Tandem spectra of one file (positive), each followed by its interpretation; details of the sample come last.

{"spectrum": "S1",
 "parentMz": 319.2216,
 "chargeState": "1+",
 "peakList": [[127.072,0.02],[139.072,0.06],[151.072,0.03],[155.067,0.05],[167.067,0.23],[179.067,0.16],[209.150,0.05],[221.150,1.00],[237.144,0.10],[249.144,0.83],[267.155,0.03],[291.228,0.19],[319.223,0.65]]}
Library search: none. No formula scored well. Losses from the precursor: CO to 291.228. It comes off at 807 s.

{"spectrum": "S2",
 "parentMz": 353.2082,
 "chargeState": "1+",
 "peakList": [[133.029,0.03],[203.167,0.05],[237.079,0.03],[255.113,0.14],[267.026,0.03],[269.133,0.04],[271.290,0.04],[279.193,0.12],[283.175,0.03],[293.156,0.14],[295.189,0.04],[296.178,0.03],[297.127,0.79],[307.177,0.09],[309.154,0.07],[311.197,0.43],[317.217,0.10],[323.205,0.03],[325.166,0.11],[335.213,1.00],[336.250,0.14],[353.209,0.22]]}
Composition C23H29O3+; not identified further. A better scan would help confirm this. Much of the strong signal is not assigned to this ion. It comes off at 808 s.

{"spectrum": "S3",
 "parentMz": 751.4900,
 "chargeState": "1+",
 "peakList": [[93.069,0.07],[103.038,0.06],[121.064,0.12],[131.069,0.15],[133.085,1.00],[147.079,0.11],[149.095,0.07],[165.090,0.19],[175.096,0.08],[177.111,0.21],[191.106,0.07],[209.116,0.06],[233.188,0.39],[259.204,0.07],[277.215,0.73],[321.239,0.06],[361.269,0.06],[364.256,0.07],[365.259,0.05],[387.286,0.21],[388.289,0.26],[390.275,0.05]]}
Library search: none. No formula scored well. Low-mass fragments fit 133.085 C6H13O3+, 131.069 C6H11O3+, 121.064 C8H9O+, 103.038 C4H7O3+, 93.069 C7H9+. It comes off at 810 s.

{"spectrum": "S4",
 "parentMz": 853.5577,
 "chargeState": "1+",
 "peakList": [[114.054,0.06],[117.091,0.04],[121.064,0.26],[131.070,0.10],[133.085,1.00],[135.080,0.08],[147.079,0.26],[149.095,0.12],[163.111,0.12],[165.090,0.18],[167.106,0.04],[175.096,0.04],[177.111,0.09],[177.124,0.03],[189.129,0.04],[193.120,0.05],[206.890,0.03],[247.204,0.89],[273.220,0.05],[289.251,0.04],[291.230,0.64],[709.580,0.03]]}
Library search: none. No formula scored well. Low-mass fragments fit 163.111 C11H15O+, 149.095 C10H13O+, 133.085 C6H13O3+, 131.070 C6H11O3+, 121.064 C8H9O+. It comes off at 823 s.

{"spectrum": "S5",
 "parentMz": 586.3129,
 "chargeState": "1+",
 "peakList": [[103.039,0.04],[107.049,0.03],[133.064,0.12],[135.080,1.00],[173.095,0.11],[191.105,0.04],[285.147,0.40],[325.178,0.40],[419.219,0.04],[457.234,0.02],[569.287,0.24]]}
Tentatively CC(C)(c1ccc(O)cc1)c1ccc(OCC(O)COc2ccc(C(C)(C)c3ccc(OCC4CO4)cc3)cc2)cc1 or a related isomer (C36H40O6, [M+NH4]+). Likely class: Benzene and substituted derivatives. Confidence 0.50. It comes off at 824 s.
Ranked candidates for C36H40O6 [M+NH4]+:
- CC(C)(c1ccc(O)cc1)c1ccc(OCC(O)COc2ccc(C(C)(C)c3ccc(OCC4CO4)cc3)cc2)cc1 0.22
- CC1(C)c2ccc(cc2)OCC(O)COc2ccc(cc2)C(C)(C)c2ccc(cc2)OCC(O)COc2ccc1cc2 0.22
- not listed 0.56

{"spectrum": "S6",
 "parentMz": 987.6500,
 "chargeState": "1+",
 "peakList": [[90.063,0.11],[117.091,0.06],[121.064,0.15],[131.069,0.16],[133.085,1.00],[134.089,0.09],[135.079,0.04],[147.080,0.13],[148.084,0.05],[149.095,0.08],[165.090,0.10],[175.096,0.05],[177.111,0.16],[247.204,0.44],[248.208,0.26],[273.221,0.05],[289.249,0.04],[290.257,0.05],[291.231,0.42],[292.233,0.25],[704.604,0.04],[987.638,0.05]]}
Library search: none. No formula scored well. Low-mass fragments fit 165.090 C10H13O2+, 133.085 C6H13O3+, 121.064 C8H9O+, 117.091 C6H13O2+. It comes off at 824 s.

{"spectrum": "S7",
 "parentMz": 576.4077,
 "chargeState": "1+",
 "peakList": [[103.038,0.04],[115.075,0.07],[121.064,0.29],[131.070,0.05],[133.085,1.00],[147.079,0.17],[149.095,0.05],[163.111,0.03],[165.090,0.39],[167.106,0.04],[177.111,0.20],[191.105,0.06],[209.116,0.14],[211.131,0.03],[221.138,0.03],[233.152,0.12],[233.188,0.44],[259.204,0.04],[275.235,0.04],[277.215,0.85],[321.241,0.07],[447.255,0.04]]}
Tentatively Anapoe-X-114, CC(C)(C)CC(C)(C)c1ccc(OCCOCCOCCOCCOCCOCCOCCOCCO)cc1 (C30H54O9, [M+NH4]+). Likely class: Benzene and substituted derivatives. Confidence 0.61. It comes off at 826 s.
Ranked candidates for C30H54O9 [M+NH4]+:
- Anapoe-X-114, CC(C)(C)CC(C)(C)c1ccc(OCCOCCOCCOCCOCCOCCOCCOCCO)cc1 0.61
- not listed 0.39

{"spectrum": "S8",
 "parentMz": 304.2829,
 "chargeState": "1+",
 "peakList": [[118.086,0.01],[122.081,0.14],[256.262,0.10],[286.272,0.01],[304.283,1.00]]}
Assigned ions: 256.262 C16H34NO+, 122.081 C4H12NO3+. Tentatively N,N-bis(2-hydroxyethyl)tridecan-1-amine oxide, CCCCCCCCCCCCC[N+]([O-])(CCO)CCO or a related isomer (C17H37NO3, [M+H]+). Likely class: Organonitrogen compounds. Confidence 0.52. It comes off at 827 s.
Ranked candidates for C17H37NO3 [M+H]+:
- N,N-bis(2-hydroxyethyl)tridecan-1-amine oxide, CCCCCCCCCCCCC[N+]([O-])(CCO)CCO 0.39
- not listed 0.61

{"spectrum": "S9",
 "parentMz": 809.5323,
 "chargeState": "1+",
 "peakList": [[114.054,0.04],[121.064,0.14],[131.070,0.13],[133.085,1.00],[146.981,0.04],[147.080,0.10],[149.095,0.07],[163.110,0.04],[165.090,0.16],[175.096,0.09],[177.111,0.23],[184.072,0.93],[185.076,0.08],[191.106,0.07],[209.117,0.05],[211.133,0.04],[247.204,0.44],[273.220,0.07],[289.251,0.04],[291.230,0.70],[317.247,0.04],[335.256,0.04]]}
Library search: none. No formula scored well. Low-mass fragments fit 149.095 C10H13O+, 133.085 C6H13O3+, 131.070 C6H11O3+, 121.064 C8H9O+. It comes off at 829 s.

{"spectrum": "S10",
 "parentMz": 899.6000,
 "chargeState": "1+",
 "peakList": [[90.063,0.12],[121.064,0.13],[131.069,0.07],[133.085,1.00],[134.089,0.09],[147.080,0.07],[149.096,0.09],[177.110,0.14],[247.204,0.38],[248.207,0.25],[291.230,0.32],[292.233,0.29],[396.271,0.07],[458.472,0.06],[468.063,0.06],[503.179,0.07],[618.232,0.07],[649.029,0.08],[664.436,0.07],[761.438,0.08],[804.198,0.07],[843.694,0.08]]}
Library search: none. No formula scored well. Low-mass fragments fit 149.096 C10H13O+, 133.085 C6H13O3+, 121.064 C8H9O+. It comes off at 833 s.

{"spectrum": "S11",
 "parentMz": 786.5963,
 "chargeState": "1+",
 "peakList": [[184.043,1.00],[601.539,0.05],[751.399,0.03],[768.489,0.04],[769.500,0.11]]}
Tentative composition C44H85NO8P+. Likely class: Glycerophospholipids. Confidence 0.79. It comes off at 837 s.

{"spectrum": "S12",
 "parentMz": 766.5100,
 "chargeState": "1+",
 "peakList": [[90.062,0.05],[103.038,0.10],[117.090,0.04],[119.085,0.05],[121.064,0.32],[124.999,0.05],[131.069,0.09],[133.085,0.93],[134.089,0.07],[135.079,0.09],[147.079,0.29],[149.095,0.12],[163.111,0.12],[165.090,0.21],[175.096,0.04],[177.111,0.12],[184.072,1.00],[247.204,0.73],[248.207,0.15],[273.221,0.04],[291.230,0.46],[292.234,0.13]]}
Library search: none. No formula scored well. Low-mass fragments fit 163.111 C11H15O+, 149.095 C10H13O+, 133.085 C6H13O3+, 121.064 C8H9O+, 103.038 C4H7O3+. It comes off at 840 s.

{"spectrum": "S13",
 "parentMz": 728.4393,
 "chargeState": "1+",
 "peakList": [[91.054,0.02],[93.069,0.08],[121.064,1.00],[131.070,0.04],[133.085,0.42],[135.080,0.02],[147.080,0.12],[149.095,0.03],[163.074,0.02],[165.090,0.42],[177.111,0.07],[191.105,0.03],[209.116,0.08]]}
Fragments: 165.090 C10H13O2+, 147.080 C10H11O+, 133.085 C6H13O3+, 121.064 C8H9O+. Tentatively OCCOCCOCCOCCOCCOCCOCCOCCOCCOCCOCCOCCOCCOCCOc1ccccc1 (C34H62O15, [M+NH4]+). Likely class: Phenol ethers. Confidence 0.61. It comes off at 843 s.
Ranked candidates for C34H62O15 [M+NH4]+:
- OCCOCCOCCOCCOCCOCCOCCOCCOCCOCCOCCOCCOCCOCCOc1ccccc1 0.61
- not listed 0.39

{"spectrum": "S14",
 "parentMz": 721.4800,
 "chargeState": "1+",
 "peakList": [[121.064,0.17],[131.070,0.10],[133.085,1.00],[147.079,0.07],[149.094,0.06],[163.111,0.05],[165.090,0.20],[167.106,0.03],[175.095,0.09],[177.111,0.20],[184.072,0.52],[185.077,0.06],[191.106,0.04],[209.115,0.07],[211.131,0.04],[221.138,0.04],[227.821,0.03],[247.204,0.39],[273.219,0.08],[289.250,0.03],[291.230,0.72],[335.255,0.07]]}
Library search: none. No formula scored well. Low-mass fragments fit 133.085 C6H13O3+, 131.070 C6H11O3+, 121.064 C8H9O+. It comes off at 847 s.

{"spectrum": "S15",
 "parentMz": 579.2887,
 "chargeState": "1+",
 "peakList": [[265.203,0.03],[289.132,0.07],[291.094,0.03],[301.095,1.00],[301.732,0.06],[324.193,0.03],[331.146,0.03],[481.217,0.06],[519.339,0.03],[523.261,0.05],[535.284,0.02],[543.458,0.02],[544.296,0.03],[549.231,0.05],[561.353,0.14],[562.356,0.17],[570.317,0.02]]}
Tentative composition C32H44NaO8+. A better scan would help confirm this. It comes off at 857 s.

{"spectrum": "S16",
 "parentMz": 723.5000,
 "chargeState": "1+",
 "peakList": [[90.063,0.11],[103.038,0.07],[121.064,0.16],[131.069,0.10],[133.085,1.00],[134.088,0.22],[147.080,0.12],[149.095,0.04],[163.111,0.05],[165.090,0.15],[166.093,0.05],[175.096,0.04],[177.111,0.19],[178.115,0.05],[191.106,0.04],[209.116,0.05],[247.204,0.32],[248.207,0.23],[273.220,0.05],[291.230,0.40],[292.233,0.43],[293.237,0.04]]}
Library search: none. No formula scored well. Low-mass fragments fit 133.085 C6H13O3+, 131.069 C6H11O3+, 121.064 C8H9O+, 103.038 C4H7O3+. It comes off at 862 s.

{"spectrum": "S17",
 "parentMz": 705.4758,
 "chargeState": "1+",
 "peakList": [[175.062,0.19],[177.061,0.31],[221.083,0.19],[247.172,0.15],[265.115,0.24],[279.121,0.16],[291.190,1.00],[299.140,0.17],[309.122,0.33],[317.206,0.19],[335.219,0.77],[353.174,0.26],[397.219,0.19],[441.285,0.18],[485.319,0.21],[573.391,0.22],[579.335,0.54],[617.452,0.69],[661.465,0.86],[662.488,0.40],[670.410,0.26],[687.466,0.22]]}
Tentative composition C37H69O12+. A better scan would help confirm this. Much of the strong signal is not assigned to this ion. It comes off at 862 s.

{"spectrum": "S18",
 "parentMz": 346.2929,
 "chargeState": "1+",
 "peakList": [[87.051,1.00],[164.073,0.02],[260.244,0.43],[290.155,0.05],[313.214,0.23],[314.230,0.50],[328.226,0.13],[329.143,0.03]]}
Tentative composition C19H40NO4+. A better scan would help confirm this. Much of the strong signal is not assigned to this ion. It comes off at 863 s.

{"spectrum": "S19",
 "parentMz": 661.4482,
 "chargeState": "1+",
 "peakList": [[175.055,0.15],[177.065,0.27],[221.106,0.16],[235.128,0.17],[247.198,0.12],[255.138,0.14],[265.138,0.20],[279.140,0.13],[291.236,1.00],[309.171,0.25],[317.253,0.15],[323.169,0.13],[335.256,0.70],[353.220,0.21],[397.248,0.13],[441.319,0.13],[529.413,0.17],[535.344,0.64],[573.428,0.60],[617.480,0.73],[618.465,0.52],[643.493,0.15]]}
Tentative composition C35H65O11+. A better scan would help confirm this. Much of the strong signal is not assigned to this ion. It comes off at 868 s.

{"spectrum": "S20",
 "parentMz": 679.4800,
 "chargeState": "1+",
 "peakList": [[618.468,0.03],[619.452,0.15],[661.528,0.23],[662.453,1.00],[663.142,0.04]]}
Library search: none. Candidate ion formulas, none certain: C33H67N4O10+ 0.30. Losses from the precursor: NH3 to 662.453. It comes off at 871 s.

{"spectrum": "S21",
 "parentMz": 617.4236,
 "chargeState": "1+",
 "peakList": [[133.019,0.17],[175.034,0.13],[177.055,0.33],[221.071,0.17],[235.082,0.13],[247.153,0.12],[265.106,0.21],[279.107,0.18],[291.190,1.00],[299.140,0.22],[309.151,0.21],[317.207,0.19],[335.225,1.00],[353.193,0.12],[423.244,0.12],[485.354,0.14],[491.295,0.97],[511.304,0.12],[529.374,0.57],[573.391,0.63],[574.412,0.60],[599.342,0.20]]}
Tentative composition C33H61O10+. A better scan would help confirm this. Much of the strong signal is not assigned to this ion. It comes off at 875 s.

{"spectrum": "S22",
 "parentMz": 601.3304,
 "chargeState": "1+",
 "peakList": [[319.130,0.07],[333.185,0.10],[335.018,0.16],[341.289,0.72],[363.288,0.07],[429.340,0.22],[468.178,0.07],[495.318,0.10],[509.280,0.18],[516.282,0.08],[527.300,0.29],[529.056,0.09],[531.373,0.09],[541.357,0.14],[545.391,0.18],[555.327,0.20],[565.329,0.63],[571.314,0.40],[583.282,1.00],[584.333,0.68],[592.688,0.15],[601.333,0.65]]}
Composition C27H54O12P+; not identified further. A better scan would help confirm this. It comes off at 879 s.

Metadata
Organism or sample type: Homo sapiens
Instrument: LTQ Orbitrap Velos
Preparation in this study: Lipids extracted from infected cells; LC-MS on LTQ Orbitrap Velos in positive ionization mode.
Run details: time: 36 h post-infection; dose: MOI 5; method: lipidomics, positive ionization, LTQ Orbitrap Velos; strain: 2B4; treatment: mock infection; material: cells
Study: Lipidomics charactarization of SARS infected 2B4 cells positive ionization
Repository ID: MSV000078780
